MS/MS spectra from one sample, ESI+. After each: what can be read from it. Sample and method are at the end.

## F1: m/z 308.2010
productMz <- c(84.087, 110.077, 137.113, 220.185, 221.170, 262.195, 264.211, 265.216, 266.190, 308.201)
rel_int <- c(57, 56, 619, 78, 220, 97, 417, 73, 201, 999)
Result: Best ion formula, uncertain: C16H26N3O3+. This scan alone may not settle the call. Eluted at 2.6 min.

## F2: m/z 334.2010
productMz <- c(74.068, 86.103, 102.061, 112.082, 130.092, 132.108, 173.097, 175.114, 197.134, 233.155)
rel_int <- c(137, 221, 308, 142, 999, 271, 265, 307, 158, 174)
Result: Formula: undetermined. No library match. Eluted at 2.6 min.

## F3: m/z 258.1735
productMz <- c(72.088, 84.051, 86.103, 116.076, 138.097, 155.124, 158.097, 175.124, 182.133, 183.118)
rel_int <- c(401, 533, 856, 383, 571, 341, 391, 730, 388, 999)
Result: Formula: undetermined. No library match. Eluted at 2.6 min.

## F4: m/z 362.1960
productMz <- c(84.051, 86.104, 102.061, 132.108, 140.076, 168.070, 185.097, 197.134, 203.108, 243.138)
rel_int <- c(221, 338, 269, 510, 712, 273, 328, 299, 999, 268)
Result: Ion C15H28N3O7+, likely [M+H]+ of C15H27N3O7; structure open. Much of the strong signal is not assigned to this ion. Eluted at 2.6 min.

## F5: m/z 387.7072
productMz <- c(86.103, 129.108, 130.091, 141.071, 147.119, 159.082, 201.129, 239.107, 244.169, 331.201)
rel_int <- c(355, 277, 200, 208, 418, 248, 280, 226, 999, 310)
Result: Fragments with one fitting formula: 141.071 C11H9+. Formula: undetermined. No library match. Eluted at 2.7 min.

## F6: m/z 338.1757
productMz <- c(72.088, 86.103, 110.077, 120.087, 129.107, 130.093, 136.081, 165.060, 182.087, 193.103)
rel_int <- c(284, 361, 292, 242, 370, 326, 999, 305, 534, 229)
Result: Best ion formula, uncertain: C16H24N3O5+. Much of the strong signal is not assigned to this ion. Eluted at 2.7 min.

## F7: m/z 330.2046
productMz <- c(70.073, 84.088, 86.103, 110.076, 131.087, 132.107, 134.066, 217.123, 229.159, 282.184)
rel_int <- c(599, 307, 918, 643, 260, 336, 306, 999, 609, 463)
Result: Ion C15H28N3O5+, likely [M+H]+ of C15H27N3O5; structure open. Much of the strong signal is not assigned to this ion. Eluted at 2.7 min.

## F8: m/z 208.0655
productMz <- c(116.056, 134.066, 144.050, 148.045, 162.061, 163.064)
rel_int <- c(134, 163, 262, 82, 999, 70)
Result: Losses from the precursor: CH2O2 to 162.061, CH2O2 + H2O to 144.050, C2H2O3 to 134.066. Candidate ion formulas, none certain: C7H14NO4S+ 0.08. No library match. Eluted at 2.7 min.

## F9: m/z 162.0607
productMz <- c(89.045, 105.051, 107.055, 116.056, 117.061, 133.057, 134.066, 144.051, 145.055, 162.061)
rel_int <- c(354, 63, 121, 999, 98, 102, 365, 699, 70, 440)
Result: Best ion formula, uncertain: C6H12NO2S+. This scan alone may not settle the call. Eluted at 2.7 min.

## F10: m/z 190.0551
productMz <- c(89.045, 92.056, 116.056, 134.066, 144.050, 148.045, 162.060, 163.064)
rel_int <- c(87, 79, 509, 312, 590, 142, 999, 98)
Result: Likely metal adduct ion. Confidence 0.68. Eluted at 2.7 min.

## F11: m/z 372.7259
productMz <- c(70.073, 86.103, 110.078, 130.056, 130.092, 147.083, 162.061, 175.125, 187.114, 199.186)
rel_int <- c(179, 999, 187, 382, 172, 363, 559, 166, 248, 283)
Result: Formula: undetermined. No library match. Eluted at 2.8 min.

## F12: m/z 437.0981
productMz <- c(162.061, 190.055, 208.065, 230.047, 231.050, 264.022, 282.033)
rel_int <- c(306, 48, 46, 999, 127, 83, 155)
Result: Best ion formula, uncertain: C20H18N2NaO8+. Confidence 0.87. Eluted at 2.8 min.
Fragment ions: 230.047: C12H8NO4+

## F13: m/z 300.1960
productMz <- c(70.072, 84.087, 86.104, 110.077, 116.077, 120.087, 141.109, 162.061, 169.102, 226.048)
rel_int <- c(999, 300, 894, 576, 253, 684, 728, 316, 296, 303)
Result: Formula: undetermined. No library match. Eluted at 2.8 min.

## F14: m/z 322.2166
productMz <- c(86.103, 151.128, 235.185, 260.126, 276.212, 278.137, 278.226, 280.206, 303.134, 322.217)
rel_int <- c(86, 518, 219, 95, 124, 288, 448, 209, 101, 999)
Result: Losses from the precursor: C2H2O to 280.206, CO2 to 278.226, CH2O2 to 276.212. Formula: undetermined. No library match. Eluted at 2.9 min.

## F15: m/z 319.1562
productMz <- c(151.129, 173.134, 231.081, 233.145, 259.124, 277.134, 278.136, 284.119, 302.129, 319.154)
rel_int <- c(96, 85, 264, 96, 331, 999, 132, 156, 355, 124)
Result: Losses from the precursor: NH3 to 302.129, H2O + NH3 to 284.119. Fragments with one fitting formula: 173.134 C13H17+. Candidate ion formulas, none certain: C14H24N4NaOS+ 0.10. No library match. Eluted at 2.9 min.

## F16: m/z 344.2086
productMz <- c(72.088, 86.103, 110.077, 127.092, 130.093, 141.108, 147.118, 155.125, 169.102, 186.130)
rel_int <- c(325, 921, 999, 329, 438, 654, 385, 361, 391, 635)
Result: Fragments with one fitting formula: 169.102 C13H13+, 147.118 C11H15+. Formula: undetermined. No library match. Eluted at 2.9 min.

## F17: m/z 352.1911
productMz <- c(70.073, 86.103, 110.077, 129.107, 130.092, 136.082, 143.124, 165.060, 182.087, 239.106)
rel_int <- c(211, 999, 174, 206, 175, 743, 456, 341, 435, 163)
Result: Best ion formula, uncertain: C17H26N3O5+. This scan alone may not settle the call. Much of the strong signal is not assigned to this ion. Eluted at 3.0 min.

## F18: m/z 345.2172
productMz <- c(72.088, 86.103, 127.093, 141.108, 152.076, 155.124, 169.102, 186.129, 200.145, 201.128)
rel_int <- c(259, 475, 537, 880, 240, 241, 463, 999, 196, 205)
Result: The ion is C15H29N4O5+. This scan alone may not settle the call. Much of the strong signal is not assigned to this ion. Eluted at 3.0 min.

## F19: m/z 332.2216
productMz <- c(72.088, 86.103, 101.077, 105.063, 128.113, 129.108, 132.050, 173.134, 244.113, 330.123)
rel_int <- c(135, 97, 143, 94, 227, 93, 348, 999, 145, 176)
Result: Best ion formula, uncertain: C15H30N3O5+. This scan alone may not settle the call. Much of the strong signal is not assigned to this ion. Eluted at 3.0 min.

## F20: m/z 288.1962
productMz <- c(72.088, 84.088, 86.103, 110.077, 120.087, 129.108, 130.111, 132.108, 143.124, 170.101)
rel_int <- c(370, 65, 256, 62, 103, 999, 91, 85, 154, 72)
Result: Ion C13H26N3O4+, likely [M+H]+ of C13H25N3O4; structure open. Much of the strong signal is not assigned to this ion. Eluted at 3.0 min.

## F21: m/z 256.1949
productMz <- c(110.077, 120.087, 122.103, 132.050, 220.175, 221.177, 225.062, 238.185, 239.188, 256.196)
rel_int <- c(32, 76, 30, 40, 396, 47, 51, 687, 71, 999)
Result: Losses from the precursor: H2O to 238.185, 2 H2O to 220.175. Formula: undetermined. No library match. Eluted at 3.0 min.

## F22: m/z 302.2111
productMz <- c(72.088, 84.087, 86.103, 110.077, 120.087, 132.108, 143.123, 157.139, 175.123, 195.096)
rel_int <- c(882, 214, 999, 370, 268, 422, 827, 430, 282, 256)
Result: Best ion formula, uncertain: C14H28N3O4+. Much of the strong signal is not assigned to this ion. Eluted at 3.1 min.

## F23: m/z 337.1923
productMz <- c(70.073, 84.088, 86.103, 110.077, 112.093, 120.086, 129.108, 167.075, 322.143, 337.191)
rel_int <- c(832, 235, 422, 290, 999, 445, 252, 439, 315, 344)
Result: Reads as calcium adduct ion (CaC18H33OS+). Confidence 0.52. Eluted at 3.1 min.

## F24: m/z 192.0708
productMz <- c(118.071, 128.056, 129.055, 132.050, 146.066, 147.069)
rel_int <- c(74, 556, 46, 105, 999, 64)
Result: Losses from the precursor: CH2O2 to 146.066, C2H4O2 to 132.050, CH2O2 + H2O to 128.056. Formula: undetermined. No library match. Eluted at 3.1 min.

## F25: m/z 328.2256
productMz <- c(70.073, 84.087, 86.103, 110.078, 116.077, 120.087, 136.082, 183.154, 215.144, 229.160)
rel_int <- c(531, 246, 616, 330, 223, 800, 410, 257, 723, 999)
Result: Best ion formula, uncertain: C16H30N3O4+. This scan alone may not settle the call. Much of the strong signal is not assigned to this ion. Eluted at 3.1 min.

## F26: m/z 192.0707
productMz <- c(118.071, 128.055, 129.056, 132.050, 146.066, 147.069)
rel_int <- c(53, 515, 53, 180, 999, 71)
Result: Tentatively N-acetyl-dl-methionine, CSCCC(NC(C)=O)C(=O)O (C7H13NO3S, [M+H]+). Class: Carboxylic acids and derivatives. Confidence 0.52. Eluted at 3.1 min.
Chance of each structure for C7H13NO3S [M+H]+: 52% N-acetyl-dl-methionine, CSCCC(NC(C)=O)C(=O)O; 5% CC(=O)CNC(CCS)C(=O)O; 43% not listed
Fragment ions: 132.050: C5H10NOS+ loss of C2H4O2; 146.066: C6H12NOS+ loss of CH2O2

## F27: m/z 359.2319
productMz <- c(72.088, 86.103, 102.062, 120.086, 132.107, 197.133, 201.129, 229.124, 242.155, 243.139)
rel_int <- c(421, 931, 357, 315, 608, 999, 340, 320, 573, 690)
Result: Best ion formula, uncertain: C16H31N4O5+. This scan alone may not settle the call. Eluted at 3.1 min.

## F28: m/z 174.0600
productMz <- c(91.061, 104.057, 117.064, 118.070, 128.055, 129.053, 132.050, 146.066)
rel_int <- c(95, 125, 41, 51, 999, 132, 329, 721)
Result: Losses from the precursor: CO to 146.066, C2H2O to 132.050, CH2O2 to 128.055. Candidate ion formulas, none certain: C7H12NO2S+ 0.82. Top candidate: [M+H]+ of C7H11NO2S. If C7H12NO2S+: assigned ions: 146.066 C6H12NOS+, 132.050 C5H10NOS+, 128.055 C6H10NS+, 118.070 C5H12NS+. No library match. Eluted at 3.2 min.

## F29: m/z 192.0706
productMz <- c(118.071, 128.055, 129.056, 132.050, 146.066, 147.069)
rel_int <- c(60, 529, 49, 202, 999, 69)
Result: Tentatively N-acetyl-dl-methionine, CSCCC(NC(C)=O)C(=O)O (C7H13NO3S, [M+H]+). Class: Carboxylic acids and derivatives. Confidence 0.52. Eluted at 3.2 min.
Chance of each structure for C7H13NO3S [M+H]+: 52% N-acetyl-dl-methionine, CSCCC(NC(C)=O)C(=O)O; 5% CC(=O)CNC(CCS)C(=O)O; 43% not listed
Fragment ions: 129.056: C6H9O3+ loss of CH5NS; 132.050: C5H10NOS+ loss of C2H4O2; 146.066: C6H12NOS+ loss of CH2O2

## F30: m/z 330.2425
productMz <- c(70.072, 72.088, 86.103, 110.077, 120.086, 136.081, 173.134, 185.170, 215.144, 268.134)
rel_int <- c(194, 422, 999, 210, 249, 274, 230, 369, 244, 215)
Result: Best ion formula, uncertain: C16H32N3O4+. This scan alone may not settle the call. Much of the strong signal is not assigned to this ion. Eluted at 3.2 min.

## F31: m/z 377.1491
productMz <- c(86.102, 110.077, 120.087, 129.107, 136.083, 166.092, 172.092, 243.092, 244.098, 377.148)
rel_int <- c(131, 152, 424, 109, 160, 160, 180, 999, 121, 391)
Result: Tentatively Riboflavin, Cc1cc2nc3c(=O)[nH]c(=O)nc-3n(CC(O)C(O)C(O)CO)c2cc1C (C17H20N4O6, [M+H]+). Eluted at 3.2 min.

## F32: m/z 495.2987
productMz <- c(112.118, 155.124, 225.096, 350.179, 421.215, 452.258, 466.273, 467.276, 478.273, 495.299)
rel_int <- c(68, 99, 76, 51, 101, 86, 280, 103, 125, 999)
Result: Ion C28H39N4O4+, likely [M+H]+ of C28H38N4O4; structure open. Class: Macrolactams. Confidence 0.77. Eluted at 3.3 min.
Chance of each structure for C28H38N4O4 [M+H]+: 17% O=C1CC2NCCCNCCCCN(CCCN1)C(=O)CCc1ccc(O)c(c1)Oc1ccc2cc1 (in silico); 83% not listed
Fragment ions: 350.179: C22H24NO3+; 421.215: C25H29N2O4+ loss of C3H10N2; 452.258: C26H34N3O4+ loss of C2H5N; 466.273: C27H36N3O4+ loss of CH3N; 478.273: C28H36N3O4+ loss of NH3; 495.299: C28H39N4O4+ precursor

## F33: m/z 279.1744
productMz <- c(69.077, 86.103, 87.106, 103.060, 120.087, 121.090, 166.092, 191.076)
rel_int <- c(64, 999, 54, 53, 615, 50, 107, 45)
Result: Best ion formula, uncertain: C15H23N2O3+. This scan alone may not settle the call. Much of the strong signal is not assigned to this ion. Eluted at 3.3 min.

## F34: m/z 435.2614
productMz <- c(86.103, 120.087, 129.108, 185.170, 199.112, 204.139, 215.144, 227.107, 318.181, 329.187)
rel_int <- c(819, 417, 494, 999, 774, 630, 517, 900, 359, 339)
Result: Best ion formula, uncertain: C22H35N4O5+. The call may need more than this one scan. Confidence 0.61. Eluted at 3.3 min.
Fragment ions: 199.112: C14H15O+; 204.139: C13H18NO+; 215.144: C15H19O+; 227.107: C15H15O2+; 318.181: C17H24N3O3+

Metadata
Organism: Mus musculus
Instrument: impact
Study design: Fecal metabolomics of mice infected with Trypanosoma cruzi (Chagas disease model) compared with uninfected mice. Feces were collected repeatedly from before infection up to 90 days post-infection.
Extract: 50% methanol
Treatment: uninfected control
Latitude and longitude as deposited: 32.84 N, 117.26 W
Material: feces
Time: day 10 post-infection
Health: healthy
Infection phase: post
Method: LC-MS C18 positive ESI, maXis Impact
